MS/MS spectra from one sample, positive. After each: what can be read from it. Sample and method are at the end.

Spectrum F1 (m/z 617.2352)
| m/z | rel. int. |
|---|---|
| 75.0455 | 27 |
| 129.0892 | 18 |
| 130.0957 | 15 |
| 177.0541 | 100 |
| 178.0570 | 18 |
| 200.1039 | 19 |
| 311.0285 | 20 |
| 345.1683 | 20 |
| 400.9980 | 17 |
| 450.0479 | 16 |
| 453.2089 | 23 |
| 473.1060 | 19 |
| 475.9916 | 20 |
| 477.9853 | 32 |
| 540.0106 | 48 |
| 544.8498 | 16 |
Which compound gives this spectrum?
Tentative composition C30H37N2O12+. This scan alone may not settle the call. tR 3.7 min.

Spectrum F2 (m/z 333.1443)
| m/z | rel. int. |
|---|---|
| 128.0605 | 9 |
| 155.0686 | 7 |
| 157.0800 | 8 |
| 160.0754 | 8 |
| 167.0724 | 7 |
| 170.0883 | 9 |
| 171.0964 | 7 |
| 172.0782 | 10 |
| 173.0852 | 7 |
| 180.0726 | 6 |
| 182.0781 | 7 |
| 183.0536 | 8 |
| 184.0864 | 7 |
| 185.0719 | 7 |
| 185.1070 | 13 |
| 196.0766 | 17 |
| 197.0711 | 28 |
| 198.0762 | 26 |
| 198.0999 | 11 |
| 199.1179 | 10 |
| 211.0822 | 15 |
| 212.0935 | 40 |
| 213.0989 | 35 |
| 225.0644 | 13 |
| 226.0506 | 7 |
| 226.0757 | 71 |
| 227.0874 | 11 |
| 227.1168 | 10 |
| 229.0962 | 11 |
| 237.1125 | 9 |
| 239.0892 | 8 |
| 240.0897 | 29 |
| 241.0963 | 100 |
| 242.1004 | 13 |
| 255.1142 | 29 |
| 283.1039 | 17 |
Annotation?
Tentative composition C17H21N2O5+. tR 4.1 min.
Fragment ions: 160.0754 C10H10NO+; 183.0536 C11H7N2O+; 185.0719 C11H9N2O+; 185.1070 C12H13N2+; 196.0766 C13H10NO+; 197.0711 C12H9N2O+; 198.0762 C9H12NO4+; 198.0999 C9H14N2O3+•; 211.0822 C10H13NO4+•; 212.0935 C13H12N2O+•; 213.0989 C10H15NO4+•; 225.0644 C10H11NO5+•; 227.1168 C14H15N2O+; 229.0962 C13H13N2O2+; 237.1125 C13H17O4+ (loss of C4H4N2O); 239.0892 C12H15O5+ (loss of C5H6N2); 240.0897 C14H12N2O2+•; 241.0963 C14H13N2O2+ (loss of C3H8O3); 255.1142 C15H15N2O2+ (loss of C2H6O3)
Chance of each structure for C17H20N2O5 [M+H]+: COCc1c[nH]c2cc(OC)c3c(c12)C(=O)C(C)(C(=O)OC)N3C, p=23%; COC(=O)C=C(Nc1cccc2c1NC(=O)CC2(C)C)C(=O)OC, p=8%; COC(=O)C=C(Nc1cccc2c1CC(C)(C)C(=O)N2)C(=O)OC, p=5%; COC(=O)C=C(Nc1ccc2c(c1)NC(=O)CC2(C)C)C(=O)OC, p=3%; none of these, p=61%

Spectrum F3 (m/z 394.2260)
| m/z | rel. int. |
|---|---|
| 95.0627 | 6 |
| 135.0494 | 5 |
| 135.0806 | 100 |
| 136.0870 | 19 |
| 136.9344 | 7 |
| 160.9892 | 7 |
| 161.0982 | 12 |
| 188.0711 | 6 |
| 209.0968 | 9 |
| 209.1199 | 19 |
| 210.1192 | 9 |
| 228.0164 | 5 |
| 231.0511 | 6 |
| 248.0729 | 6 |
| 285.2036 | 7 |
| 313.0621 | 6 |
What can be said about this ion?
Candidate ion formulas, none certain: C18H36NO6S+ 0.19. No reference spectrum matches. tR 4.5 min.

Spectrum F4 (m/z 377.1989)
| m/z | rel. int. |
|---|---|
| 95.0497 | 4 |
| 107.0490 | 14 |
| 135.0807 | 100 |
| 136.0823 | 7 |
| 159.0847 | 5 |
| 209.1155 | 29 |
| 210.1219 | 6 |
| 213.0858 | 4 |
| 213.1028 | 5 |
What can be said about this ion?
Likely Bisphenol A bis(2,3-dihydroxypropyl) ether, CC(C)(c1ccc(OCC(O)CO)cc1)c1ccc(OCC(O)CO)cc1 (C21H28O6, [M+H]+). Class: Benzene and substituted derivatives. tR 4.5 min.
Fragment ions: 107.0490 C7H7O+; 135.0807 C9H11O+; 209.1155 C12H17O3+ (*C(C)(C)c1ccc(OCC(O)CO)cc1)
Chance of each structure for C21H28O6 [M+H]+: Bisphenol A bis(2,3-dihydroxypropyl) ether, CC(C)(c1ccc(OCC(O)CO)cc1)c1ccc(OCC(O)CO)cc1, p=85%; none of these, p=15%

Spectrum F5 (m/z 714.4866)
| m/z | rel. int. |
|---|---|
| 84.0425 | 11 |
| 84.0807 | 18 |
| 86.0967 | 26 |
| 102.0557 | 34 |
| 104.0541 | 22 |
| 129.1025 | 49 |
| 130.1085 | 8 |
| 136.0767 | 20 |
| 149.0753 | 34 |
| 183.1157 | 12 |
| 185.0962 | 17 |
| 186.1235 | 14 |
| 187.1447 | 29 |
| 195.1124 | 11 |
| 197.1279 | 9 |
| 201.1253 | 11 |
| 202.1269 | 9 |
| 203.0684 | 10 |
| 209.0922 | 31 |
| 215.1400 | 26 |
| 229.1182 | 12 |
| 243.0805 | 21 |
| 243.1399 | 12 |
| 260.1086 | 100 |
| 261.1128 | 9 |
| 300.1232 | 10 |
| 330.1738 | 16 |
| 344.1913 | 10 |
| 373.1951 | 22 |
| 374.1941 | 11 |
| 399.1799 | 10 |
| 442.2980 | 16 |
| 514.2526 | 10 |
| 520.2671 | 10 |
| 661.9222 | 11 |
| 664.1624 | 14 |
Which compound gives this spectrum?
By mass alone: 102.0557 C4H8NO2+, 86.0967 C5H12N+, 84.0807 C5H10N+. No confident formula. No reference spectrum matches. tR 4.5 min.

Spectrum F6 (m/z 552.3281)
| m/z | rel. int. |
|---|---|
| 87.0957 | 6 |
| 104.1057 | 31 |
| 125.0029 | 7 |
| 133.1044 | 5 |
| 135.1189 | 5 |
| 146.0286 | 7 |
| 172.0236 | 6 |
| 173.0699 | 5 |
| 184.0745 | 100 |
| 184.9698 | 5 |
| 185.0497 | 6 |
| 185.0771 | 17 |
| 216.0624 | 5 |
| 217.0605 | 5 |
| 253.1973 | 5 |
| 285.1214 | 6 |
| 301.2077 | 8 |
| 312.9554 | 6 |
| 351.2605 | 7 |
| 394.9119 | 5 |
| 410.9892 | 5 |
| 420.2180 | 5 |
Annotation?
A weak lead: LPC 18:2;O2, C26H50NO9P, [M+H]+. tR 4.9 min.
Fragment ions: 104.1057 C5H14NO+; 172.0236 C6H6NO5+; 216.0624 C5H15NO6P+; 217.0605 C9H14O4P+

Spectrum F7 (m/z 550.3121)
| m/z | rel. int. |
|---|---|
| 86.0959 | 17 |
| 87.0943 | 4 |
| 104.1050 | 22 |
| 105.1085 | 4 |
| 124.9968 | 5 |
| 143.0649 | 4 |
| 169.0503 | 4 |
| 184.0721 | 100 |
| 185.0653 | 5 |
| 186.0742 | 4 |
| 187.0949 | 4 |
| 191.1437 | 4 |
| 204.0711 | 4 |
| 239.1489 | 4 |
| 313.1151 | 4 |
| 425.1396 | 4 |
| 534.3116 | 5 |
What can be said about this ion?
Likely formula C26H48NO9P ([M+H]+, ion C26H49NO9P+). Class: Glycerophospholipids. tR 5.4 min.
Fragment ions: 86.0959 C5H12N+; 187.0949 C9H15O4+; 191.1437 C13H19O+; 239.1489 C10H23O6+

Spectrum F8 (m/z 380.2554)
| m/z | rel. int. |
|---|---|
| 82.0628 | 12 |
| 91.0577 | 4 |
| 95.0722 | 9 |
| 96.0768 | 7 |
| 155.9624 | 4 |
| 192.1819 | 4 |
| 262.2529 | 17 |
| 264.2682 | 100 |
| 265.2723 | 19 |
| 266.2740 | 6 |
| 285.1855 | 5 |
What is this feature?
Composition C18H39NO5P+; not identified further. This scan alone may not settle the call. tR 6.0 min.

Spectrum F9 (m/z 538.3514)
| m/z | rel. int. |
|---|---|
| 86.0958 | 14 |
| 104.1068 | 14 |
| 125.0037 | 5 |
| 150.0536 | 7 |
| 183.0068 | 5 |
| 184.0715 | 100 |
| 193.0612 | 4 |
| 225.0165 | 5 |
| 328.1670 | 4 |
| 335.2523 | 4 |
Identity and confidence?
Likely the lipid LPC 18:1;O (C26H52NO8P, [M+H]+). tR 6.1 min.
Fragment ions: 86.0958 C5H12N+; 104.1068 C5H14NO+; 150.0536 C8H8NO2+; 193.0612 C7H14O4P+

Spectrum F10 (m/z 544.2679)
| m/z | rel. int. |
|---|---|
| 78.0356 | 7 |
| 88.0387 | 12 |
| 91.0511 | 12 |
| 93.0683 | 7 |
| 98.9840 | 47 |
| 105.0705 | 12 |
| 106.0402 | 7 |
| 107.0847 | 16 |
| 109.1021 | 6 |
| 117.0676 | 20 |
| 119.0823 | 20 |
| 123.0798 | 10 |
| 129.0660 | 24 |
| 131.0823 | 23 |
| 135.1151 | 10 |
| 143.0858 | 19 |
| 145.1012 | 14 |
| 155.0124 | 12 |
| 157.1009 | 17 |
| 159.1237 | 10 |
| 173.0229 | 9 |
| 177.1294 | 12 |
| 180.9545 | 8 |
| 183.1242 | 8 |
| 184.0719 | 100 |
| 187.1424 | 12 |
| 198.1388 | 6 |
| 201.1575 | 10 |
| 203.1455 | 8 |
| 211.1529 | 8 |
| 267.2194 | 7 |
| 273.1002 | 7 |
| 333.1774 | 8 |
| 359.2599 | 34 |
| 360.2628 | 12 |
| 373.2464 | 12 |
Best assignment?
A weak lead: LPS 20:5, C26H42NO9P, [M+H]+. tR 6.1 min.
Fragment ions: 88.0387 C3H6NO2+; 98.9840 H4O4P+; 105.0705 C8H9+; 107.0847 C8H11+; 109.1021 C8H13+; 123.0798 C8H11O+; 143.0858 C11H11+; 145.1012 C11H13+; 157.1009 C12H13+; 359.2599 C23H35O3+

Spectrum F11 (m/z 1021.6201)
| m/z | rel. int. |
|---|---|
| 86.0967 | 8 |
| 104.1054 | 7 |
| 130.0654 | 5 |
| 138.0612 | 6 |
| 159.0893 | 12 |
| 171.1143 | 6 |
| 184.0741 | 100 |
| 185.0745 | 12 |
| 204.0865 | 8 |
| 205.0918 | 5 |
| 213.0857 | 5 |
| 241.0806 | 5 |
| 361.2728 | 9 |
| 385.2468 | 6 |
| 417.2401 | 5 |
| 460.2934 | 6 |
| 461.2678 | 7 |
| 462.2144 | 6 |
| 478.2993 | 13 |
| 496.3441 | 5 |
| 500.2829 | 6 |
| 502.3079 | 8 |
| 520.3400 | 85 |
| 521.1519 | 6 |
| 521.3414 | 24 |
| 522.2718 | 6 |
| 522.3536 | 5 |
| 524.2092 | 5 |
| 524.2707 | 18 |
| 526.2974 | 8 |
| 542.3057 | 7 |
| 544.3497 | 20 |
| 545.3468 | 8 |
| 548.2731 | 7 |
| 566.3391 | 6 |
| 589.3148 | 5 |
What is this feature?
By mass alone: 130.0654 C9H8N+, 86.0967 C5H12N+. No confident formula. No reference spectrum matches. tR 6.4 min.

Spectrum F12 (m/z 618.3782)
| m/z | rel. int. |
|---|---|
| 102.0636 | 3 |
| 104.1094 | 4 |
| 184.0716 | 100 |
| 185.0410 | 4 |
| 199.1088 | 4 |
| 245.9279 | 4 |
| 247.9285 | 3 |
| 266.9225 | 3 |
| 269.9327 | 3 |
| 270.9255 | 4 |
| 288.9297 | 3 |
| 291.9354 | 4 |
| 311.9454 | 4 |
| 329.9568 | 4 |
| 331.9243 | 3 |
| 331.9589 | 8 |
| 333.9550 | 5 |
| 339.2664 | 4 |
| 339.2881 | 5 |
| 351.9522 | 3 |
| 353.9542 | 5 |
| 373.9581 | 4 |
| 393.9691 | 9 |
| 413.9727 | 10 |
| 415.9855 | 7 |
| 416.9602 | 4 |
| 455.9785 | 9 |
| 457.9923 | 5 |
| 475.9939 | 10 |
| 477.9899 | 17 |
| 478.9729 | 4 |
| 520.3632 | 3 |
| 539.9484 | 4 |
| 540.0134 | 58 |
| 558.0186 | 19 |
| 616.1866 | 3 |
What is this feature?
Tentative composition C31H57NO9P+. Much of the strong signal is not assigned to this ion. tR 6.8 min.

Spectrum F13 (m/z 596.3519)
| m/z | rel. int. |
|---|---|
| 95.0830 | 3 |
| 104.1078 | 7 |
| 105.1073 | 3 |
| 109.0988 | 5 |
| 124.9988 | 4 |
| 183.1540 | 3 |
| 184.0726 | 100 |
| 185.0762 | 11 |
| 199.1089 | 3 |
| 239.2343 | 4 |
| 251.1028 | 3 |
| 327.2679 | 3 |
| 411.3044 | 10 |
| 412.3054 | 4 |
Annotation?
Likely the lipid PC 20:1;O2 (C28H54NO10P, [M+H]+). tR 6.9 min.
Fragment ions: 104.1078 C5H14NO+; 124.9988 C2H6O4P+

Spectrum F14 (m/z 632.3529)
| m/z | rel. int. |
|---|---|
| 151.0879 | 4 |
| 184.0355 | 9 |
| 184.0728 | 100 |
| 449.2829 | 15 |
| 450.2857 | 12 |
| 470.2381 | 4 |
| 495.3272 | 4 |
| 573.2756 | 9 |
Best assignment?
Tentative composition C31H55NO10P+. tR 6.9 min.
Fragment ions: 184.0355 C4H11NO5P+; 450.2857 C25H40NO6+; 495.3272 C28H47O7+

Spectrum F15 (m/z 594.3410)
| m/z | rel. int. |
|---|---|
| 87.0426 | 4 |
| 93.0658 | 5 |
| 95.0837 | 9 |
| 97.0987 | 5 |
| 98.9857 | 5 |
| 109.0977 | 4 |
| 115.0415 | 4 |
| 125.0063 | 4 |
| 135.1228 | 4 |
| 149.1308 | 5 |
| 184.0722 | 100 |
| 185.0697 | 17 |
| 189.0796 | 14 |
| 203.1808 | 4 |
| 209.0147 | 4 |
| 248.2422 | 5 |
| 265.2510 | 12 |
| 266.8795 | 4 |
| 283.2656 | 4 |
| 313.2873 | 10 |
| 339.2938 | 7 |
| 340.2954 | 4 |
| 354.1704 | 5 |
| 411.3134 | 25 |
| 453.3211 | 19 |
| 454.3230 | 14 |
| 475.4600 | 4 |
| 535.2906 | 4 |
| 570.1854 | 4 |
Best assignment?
Tentative composition C28H53NO10P+. tR 6.9 min.
Fragment ions: 265.2510 C18H33O+; 313.2873 C23H37+; 411.3134 C27H41NO2+•; 453.3211 C26H45O6+; 454.3230 C26H47O4P+•

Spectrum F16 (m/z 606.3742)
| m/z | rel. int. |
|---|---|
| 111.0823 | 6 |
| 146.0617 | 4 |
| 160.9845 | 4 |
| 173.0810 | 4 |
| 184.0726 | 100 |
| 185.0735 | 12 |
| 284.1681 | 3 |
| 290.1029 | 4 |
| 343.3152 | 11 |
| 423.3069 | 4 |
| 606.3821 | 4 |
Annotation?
Likely formula C30H58NO10P ([M+H-H2O]+, ion C30H57NO9P+). tR 7.1 min.
Fragment ions: 423.3069 C25H43O5+; 606.3821 C30H57NO9P+ (precursor)

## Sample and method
Sample origin: Mus musculus
MS platform: maXis
Study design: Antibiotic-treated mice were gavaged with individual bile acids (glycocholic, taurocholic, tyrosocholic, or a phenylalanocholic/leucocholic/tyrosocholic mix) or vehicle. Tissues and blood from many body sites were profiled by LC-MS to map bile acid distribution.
Sample: extract: methanol-water (7:3); treatment: gavage of Glycocholic acid; material: blood; background: antibiotic treated (ampicillin, vancomycin, neomycin, metronidazole); method: C18 reverse phase, ESI positive, maXis Impact HD; health: healthy
Project: Antibiotic Mice All Tissue
